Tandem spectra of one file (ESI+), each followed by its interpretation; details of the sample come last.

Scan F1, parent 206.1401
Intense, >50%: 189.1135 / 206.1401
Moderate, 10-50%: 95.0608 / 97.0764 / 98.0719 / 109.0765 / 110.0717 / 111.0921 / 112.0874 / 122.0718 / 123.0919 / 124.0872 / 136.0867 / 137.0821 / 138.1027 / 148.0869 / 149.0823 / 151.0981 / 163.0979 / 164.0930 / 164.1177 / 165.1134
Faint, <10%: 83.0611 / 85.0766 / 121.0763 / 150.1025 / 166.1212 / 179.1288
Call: Ion formula C10H16N5+; adduct and structure open. This scan alone may not settle the call. (p = 0.95). Retention time: 12.3 min.
Peak formulas, by exact mass: 83.0611: C4H7N2+; 85.0766: C4H9N2+; 95.0608: C5H7N2+; 97.0764: C5H9N2+; 98.0719: C4H8N3+; 109.0765: C6H9N2+ (loss of C4H7N3); 110.0717: C5H8N3+ (loss of C5H8N2); 111.0921: C6H11N2+ (loss of C4H5N3); 112.0874: C5H10N3+ (loss of C5H6N2); 121.0763: C7H9N2+ (loss of C3H7N3); 123.0919: C7H11N2+ (loss of C3H5N3); 137.0821: C6H9N4+ (loss of C4H7N); 138.1027: C7H12N3+ (loss of C3H4N2); 148.0869: C8H10N3+ (loss of C2H6N2); 149.0823: C7H9N4+ (loss of C3H7N); 150.1025: C8H12N3+ (loss of C2H4N2); 151.0981: C7H11N4+ (loss of C3H5N); 163.0979: C8H11N4+ (loss of C2H5N); 164.0930: C7H10N5+ (loss of C3H6); 165.1134: C8H13N4+ (loss of C2H3N); 166.1212: C8H14N4+•; 179.1288: C9H15N4+ (loss of HCN); 189.1135: C10H13N4+ (loss of NH3); 206.1401: C10H16N5+ (precursor)

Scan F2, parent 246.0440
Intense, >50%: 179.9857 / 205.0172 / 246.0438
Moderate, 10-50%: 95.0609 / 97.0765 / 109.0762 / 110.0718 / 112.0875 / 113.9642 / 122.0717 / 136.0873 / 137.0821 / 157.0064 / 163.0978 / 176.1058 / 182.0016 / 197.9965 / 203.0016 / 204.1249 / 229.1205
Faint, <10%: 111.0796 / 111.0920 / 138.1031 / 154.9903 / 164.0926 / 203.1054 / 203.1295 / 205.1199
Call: Formula: undetermined. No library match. Retention time: 12.3 min.

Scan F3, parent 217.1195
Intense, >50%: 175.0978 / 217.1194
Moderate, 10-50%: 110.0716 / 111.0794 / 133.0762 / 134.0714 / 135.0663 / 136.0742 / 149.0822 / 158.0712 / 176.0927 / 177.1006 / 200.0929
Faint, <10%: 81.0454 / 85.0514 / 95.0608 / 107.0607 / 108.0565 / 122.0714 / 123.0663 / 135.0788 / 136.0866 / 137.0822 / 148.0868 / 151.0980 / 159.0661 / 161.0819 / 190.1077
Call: Tentative composition C10H13N6+. (p = 0.74). Retention time: 12.3 min.
Peak formulas, by exact mass: 81.0454: C4H5N2+; 95.0608: C5H7N2+; 107.0607: C6H7N2+; 108.0565: C5H6N3+; 110.0716: C5H8N3+; 123.0663: C5H7N4+ (loss of C5H6N2); 133.0762: C8H9N2+ (loss of C2H4N4); 135.0663: C6H7N4+ (loss of C4H6N2); 136.0742: C6H8N4+•; 137.0822: C6H9N4+ (loss of C4H4N2); 148.0868: C8H10N3+ (loss of C2H3N3); 149.0822: C7H9N4+ (loss of C3H4N2); 151.0980: C7H11N4+ (loss of C3H2N2); 158.0712: C9H8N3+ (loss of CH5N3); 159.0661: C8H7N4+ (loss of C2H6N2); 161.0819: C8H9N4+ (loss of C2H4N2); 175.0978: C9H11N4+ (loss of CH2N2); 176.0927: C8H10N5+ (loss of C2H3N); 177.1006: C8H11N5+•; 200.0929: C10H10N5+ (loss of NH3); 217.1194: C10H13N6+ (precursor)

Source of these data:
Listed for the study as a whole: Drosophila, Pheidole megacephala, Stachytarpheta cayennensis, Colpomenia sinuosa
MS platform: Q Exactive
Preparation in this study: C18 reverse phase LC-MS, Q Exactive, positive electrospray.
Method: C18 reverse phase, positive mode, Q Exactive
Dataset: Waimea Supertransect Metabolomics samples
